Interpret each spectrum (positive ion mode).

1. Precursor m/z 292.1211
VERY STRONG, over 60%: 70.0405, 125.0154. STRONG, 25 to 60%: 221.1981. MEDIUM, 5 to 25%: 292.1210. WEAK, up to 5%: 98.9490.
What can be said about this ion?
[M+H]+ of C15H18ClN3O, probably Uniconazole, CC(C)(C)C(O)C(=Cc1ccc(Cl)cc1)n1cncn1. Observed at 257 s.
Peaks:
292.1210: C15H19ClN3O+ (precursor)
125.0154: C7H6Cl+ chlorobenzyl
Structure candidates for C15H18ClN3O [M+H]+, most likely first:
Uniconazole, CC(C)(C)C(O)C(=Cc1ccc(Cl)cc1)n1cncn1 (0.71)
something else (0.29)

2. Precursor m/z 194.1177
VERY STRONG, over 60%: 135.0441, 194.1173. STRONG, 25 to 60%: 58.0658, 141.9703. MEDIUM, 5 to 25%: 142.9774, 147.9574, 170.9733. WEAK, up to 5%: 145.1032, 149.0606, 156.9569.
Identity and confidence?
Ion formula C11H16NO2+; adduct and structure open. This scan alone may not settle the call. Observed at 251 s.
Peaks:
194.1173: C11H16NO2+ (precursor)
149.0606: C9H9O2+ (C2H7N lost)
135.0441: C8H7O2+ (C3H9N lost)
58.0658: C3H8N+

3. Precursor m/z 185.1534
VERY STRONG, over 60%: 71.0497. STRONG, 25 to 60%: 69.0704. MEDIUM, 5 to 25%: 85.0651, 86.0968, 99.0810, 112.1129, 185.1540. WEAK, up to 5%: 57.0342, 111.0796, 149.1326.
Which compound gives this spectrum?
Fragments with one fitting formula: 99.0810 C6H11O+, 85.0651 C5H9O+, 71.0497 C4H7O+, 69.0704 C5H9+. Observed at 259 s.

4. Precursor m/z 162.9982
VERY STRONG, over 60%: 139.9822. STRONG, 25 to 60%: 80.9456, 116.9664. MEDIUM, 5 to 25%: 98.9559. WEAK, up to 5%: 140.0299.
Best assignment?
Likely inorganic or metal-containing ion. Observed at 253 s.

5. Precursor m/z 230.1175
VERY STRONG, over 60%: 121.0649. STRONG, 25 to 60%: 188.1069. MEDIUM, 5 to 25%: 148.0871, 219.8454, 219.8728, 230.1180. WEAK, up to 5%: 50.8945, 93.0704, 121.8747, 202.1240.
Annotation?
Ion C14H16NO2+, likely [M+H]+ of C14H15NO2; structure open. Observed at 253 s.
Peaks:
230.1180: C14H16NO2+ (precursor)
188.1069: C12H14NO+ (C2H2O lost)
121.0649: C8H9O+
93.0704: C7H9+
Structure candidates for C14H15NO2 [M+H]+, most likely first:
Cc1ccc(C=O)n1CCc1ccc(O)cc1 (in silico) (0.12)
something else (0.88)

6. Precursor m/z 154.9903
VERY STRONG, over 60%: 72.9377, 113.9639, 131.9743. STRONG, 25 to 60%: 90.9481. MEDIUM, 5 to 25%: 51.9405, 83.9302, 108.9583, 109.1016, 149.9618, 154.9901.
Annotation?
Likely inorganic or metal-containing ion. Observed at 255 s.

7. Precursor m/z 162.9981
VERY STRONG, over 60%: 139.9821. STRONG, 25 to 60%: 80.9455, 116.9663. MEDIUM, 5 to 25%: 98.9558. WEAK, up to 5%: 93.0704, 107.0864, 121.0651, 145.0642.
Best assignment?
Likely inorganic or metal-containing ion. Observed at 258 s.

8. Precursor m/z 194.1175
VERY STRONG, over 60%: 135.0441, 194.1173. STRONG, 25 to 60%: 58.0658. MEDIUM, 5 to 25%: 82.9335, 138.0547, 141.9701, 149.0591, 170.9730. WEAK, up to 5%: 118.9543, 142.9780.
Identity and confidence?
Ion C11H16NO2+, likely [M+H]+ of C11H15NO2; structure open. This scan alone may not settle the call. Observed at 256 s.
Peaks:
194.1173: C11H16NO2+ (precursor)
149.0591: C9H9O2+ (C2H7N lost)
138.0547: C7H8NO2+ (C4H8 lost)
135.0441: C8H7O2+ (C3H9N lost)
58.0658: C3H8N+

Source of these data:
Organism: Escherichia coli
Acquired on: Q Exactive HF
Preparation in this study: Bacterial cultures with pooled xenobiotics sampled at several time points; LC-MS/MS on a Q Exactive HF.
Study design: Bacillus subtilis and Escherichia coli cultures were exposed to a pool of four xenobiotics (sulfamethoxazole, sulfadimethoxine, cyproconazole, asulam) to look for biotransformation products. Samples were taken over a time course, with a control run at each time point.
Method: Q Exactive HF
Time: time point 3
Study: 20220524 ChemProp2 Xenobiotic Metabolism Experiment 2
